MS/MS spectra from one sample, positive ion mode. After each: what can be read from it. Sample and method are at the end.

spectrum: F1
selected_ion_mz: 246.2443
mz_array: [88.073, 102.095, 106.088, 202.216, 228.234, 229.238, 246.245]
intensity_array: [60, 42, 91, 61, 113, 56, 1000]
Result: Ion formula C14H32NO2+; adduct and structure open. A better scan would help confirm this. Eluted at 302 s.

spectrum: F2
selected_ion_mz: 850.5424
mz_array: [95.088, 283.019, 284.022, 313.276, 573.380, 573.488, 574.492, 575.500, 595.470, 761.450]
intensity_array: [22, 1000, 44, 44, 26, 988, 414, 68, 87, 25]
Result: Ion formula probably C43H81NO13P+. Eluted at 472 s.
Annotated peaks: 595.470 C32H68O7P+; 575.500 C37H67O4+

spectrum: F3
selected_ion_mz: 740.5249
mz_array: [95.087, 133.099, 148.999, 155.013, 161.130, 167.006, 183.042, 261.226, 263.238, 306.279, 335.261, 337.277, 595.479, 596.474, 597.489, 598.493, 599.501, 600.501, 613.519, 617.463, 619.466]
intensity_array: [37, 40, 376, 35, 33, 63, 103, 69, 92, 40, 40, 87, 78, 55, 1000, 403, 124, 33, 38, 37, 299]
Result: Ion formula probably C41H75NO8P+. Eluted at 480 s.
Chance of each structure for C41H71O8P [M+NH4]+: CCC=CCC=CCC=CCCCCCCCC(=O)OC(COC(=O)CCCCCCCC=CCC=CCCCCC)COP(=O)(O)OCC (0.22); other (0.78)
Annotated peaks: 619.466 C34H68O7P+; 599.501 C39H67O4+; 306.279 C20H36NO+; 263.238 C18H31O+; 183.042 C5H12O5P+

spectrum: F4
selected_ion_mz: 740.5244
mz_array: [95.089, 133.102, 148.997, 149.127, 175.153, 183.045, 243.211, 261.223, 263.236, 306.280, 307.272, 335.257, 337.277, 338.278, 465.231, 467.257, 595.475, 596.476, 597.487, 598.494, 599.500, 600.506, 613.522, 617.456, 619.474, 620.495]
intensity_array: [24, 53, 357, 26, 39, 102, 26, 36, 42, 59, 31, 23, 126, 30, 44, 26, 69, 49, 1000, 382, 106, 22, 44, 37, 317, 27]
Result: Ion formula probably C41H75NO8P+. Eluted at 502 s.
Chance of each structure for C41H71O8P [M+NH4]+: CCC=CCC=CCC=CCCCCCCCC(=O)OC(COC(=O)CCCCCCCC=CCC=CCCCCC)COP(=O)(O)OCC (0.22); other (0.78)
Annotated peaks: 613.522 C40H69O4+; 599.500 C39H67O4+; 595.475 C39H63O4+; 337.277 C24H35N+•; 306.280 C20H36NO+; 263.236 C18H31O+; 183.045 C12H7O2+; 133.102 C10H13+

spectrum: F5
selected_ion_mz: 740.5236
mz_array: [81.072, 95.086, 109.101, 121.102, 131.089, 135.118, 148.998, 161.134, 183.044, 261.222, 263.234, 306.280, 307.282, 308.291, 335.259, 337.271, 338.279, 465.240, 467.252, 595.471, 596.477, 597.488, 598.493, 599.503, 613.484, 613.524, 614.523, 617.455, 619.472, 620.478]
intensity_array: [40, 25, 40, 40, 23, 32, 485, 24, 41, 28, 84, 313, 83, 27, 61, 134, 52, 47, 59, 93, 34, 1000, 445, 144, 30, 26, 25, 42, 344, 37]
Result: Ion formula probably C41H75NO8P+. Likely class: Glycerophospholipids. Eluted at 507 s.
Chance of each structure for C41H71O8P [M+NH4]+: CCC=CCC=CCC=CCCCCCCCC(=O)OC(COC(=O)CCCCCCCC=CCC=CCCCCC)COP(=O)(O)OCC (0.22); other (0.78)
Annotated peaks: 619.472 C34H68O7P+; 617.455 C34H66O7P+; 599.503 C39H67O4+; 338.279 C17H41NO3P+; 337.271 C21H37O3+; 335.259 C21H35O3+; 306.280 C20H36NO+; 183.044 C12H7O2+; 109.101 C8H13+

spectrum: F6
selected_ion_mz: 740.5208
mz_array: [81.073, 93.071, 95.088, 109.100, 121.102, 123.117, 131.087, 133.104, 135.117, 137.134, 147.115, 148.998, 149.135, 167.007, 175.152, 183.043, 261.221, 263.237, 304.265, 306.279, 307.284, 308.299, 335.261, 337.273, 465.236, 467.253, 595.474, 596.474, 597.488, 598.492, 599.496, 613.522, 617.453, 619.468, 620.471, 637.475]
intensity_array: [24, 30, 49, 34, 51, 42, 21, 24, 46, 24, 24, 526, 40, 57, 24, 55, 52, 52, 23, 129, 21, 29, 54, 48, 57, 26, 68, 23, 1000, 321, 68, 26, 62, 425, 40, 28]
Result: Ion formula probably C41H75NO8P+. Likely class: Glycerophospholipids. Eluted at 538 s.
Chance of each structure for C41H71O8P [M+NH4]+: CCC=CCC=CCC=CCCCCCCCC(=O)OC(COC(=O)CCCCCCCC=CCC=CCCCCC)COP(=O)(O)OCC (0.22); other (0.78)
Annotated peaks: 619.468 C34H68O7P+; 617.453 C34H66O7P+; 595.474 C39H63O4+; 337.273 C21H37O3+; 306.279 C20H36NO+; 263.237 C18H31O+; 183.043 C12H7O2+; 135.117 C10H15+; 123.117 C9H15+

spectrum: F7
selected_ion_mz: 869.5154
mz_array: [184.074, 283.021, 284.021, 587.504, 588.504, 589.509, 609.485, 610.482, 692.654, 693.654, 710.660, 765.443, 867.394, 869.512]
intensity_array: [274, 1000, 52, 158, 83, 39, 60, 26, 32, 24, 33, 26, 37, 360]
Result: Likely the lipid PI 35:3 (C44H79O13P, [M+Na]+). Eluted at 539 s.
Annotated peaks: 869.512 C44H79NaO13P+ (precursor); 184.074 C9H12O4+•

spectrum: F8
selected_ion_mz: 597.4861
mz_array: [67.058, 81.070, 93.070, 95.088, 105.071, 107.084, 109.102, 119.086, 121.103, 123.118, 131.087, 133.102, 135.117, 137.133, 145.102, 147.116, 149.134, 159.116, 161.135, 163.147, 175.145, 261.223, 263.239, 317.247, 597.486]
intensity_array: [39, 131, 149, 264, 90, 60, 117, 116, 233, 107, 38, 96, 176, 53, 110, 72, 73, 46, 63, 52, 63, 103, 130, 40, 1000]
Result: Ion formula C39H65O4+; adduct and structure open. Likely class: Glycerolipids. Eluted at 549 s.
Annotated peaks: 597.486 C39H65O4+ (precursor); 317.247 C21H33O2+; 159.116 C12H15+; 145.102 C11H13+; 137.133 C10H17+; 135.117 C10H15+; 133.102 C10H13+; 123.118 C9H15+; 119.086 C9H11+; 109.102 C8H13+; 105.071 C8H9+; 93.070 C7H9+; 81.070 C6H9+

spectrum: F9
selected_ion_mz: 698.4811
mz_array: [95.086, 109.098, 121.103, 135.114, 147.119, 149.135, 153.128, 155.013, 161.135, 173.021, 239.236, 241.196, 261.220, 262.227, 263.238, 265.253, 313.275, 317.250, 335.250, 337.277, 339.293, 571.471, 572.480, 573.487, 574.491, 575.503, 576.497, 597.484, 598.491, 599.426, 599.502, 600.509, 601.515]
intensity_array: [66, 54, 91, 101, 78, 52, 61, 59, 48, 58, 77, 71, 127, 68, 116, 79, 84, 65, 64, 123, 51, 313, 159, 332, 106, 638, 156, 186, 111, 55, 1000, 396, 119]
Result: Small ions: 153.128 C10H17O+, 95.086 C7H11+. Eluted at 558 s.

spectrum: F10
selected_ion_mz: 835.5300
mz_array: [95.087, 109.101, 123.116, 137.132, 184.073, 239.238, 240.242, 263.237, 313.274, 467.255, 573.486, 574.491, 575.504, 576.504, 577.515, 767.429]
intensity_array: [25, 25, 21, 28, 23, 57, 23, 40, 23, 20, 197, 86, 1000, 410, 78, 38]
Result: Tentatively the lipid PI 34:2 (C43H79O13P, [M+H]+). Eluted at 558 s.
Annotated peaks: 575.504 C37H67O4+; 263.237 C18H31O+; 239.238 C16H31O+

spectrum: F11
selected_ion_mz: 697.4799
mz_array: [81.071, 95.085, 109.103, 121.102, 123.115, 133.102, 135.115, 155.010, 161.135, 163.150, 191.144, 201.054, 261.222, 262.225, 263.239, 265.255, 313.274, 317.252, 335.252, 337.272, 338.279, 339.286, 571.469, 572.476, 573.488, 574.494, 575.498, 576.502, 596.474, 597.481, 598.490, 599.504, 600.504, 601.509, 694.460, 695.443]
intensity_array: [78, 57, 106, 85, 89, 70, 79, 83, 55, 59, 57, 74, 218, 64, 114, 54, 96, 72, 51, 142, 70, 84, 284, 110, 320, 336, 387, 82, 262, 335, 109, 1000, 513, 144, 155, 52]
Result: Tentatively the lipid PA 36:4 (C39H69O8P, [M+H]+). Eluted at 567 s.
Annotated peaks: 599.504 C39H67O4+; 572.476 C37H64O4+•; 571.469 C37H63O4+; 337.272 C21H37O3+; 313.274 C19H37O3+; 201.054 C12H9O3+; 191.144 C13H19O+; 155.010 C3H8O5P+; 133.102 C10H13+; 95.085 C7H11+; 81.071 C6H9+

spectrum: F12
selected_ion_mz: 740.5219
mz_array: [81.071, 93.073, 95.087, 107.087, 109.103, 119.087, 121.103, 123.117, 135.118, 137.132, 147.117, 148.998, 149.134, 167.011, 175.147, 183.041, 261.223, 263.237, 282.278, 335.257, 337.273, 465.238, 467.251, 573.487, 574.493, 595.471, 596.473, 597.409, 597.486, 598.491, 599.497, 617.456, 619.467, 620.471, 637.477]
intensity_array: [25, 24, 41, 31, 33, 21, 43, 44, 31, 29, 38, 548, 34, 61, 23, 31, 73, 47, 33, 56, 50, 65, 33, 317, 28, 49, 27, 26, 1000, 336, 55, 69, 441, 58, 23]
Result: Ion formula probably C41H75NO8P+. Likely class: Glycerophospholipids. Eluted at 570 s.
Annotated peaks: 619.467 C34H68O7P+; 617.456 C34H66O7P+; 337.273 C21H37O3+; 335.257 C21H35O3+; 263.237 C18H31O+; 167.011 C4H8O5P+; 123.117 C9H15+

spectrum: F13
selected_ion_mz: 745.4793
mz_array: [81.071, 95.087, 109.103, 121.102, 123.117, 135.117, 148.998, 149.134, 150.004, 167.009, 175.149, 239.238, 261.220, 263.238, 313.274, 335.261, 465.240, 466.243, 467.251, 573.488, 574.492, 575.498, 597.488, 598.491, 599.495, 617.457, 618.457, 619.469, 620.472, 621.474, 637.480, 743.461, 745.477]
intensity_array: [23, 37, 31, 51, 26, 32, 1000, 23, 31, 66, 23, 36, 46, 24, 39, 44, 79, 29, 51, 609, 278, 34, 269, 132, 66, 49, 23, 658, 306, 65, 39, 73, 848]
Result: Likely formula C41H71O8P ([M+Na]+, ion C41H71NaO8P+). Eluted at 573 s.
Chance of each structure for C41H71O8P [M+Na]+: CCC=CCC=CCC=CCCCCCCCC(=O)OC(COC(=O)CCCCCCCC=CCC=CCCCCC)COP(=O)(O)OCC (0.30); CCC=CCC=CCC=CCCCCCCCCCC(=O)OC(COC(=O)CCCCCCCC=CCC=CCCC)COP(=O)(O)OCC (0.03); other (0.67)
Annotated peaks: 745.477 C41H71NaO8P+ (precursor); 467.251 C23H41NaO6P+; 167.009 C2H9NaO5P+

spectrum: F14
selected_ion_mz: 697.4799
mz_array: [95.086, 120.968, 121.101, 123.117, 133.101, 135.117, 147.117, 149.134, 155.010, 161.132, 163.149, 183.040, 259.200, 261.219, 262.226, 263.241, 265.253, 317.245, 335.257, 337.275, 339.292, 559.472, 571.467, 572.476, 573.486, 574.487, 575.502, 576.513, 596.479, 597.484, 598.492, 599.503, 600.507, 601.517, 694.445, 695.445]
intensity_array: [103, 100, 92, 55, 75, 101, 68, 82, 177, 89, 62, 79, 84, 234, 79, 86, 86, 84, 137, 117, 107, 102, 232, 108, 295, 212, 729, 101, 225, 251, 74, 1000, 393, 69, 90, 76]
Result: Tentatively the lipid PA 36:4 (C39H69O8P, [M+H]+). Eluted at 578 s.
Annotated peaks: 601.517 C39H69O4+; 599.503 C39H67O4+; 597.484 C39H65O4+; 596.479 C39H64O4+•; 576.513 C37H68O4+•; 575.502 C37H67O4+; 572.476 C37H64O4+•; 559.472 C36H63O4+; 337.275 C21H37O3+; 335.257 C21H35O3+; 265.253 C18H33O+; 183.040 C5H12O5P+; 163.149 C12H19+; 161.132 C12H17+; 155.010 C3H8O5P+; 147.117 C11H15+; 135.117 C10H15+; 133.101 C10H13+; 123.117 C9H15+; 120.968 C2H2O4P+; 95.086 C7H11+

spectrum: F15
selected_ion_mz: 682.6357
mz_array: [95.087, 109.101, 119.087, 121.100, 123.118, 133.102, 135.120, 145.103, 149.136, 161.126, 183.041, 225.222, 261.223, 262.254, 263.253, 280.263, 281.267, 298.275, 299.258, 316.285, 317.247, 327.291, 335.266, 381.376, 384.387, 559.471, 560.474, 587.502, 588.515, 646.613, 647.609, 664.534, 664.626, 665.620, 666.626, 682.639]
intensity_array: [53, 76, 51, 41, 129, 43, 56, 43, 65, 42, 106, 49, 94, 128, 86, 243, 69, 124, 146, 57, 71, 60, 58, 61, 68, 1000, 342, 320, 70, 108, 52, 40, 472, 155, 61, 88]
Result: Ion formula probably C42H84NO5+. Some main peaks are unassigned, so the spectrum may be mixed. Eluted at 579 s.

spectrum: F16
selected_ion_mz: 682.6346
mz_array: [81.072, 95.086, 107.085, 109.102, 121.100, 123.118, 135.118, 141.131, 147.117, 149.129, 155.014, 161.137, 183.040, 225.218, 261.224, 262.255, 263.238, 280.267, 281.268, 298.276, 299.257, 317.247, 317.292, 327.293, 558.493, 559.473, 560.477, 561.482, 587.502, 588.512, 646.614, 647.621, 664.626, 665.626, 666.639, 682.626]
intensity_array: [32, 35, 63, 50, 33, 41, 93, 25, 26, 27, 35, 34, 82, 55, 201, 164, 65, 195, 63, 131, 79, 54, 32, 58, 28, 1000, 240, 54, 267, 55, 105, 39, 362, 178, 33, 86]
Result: Ion formula C42H84NO5+; adduct and structure open. A better scan would help confirm this. Some main peaks are unassigned, so the spectrum may be mixed. Eluted at 580 s.

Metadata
MS platform: maXis
Study design: Untargeted LC-MS/MS metabolomics of a wide range of fruit, vegetable and other plant foods extracted with ethanol, as part of the Global FoodOmics project. Runs are single food items, with solvent blanks and standard mixes; no treatment comparison is intended.
Sample metadata: method: C18 RP-UHPLC, positive mode, maXis Impact; run type: blank
Project: GFOP - Food - Plate20 fruit/veg
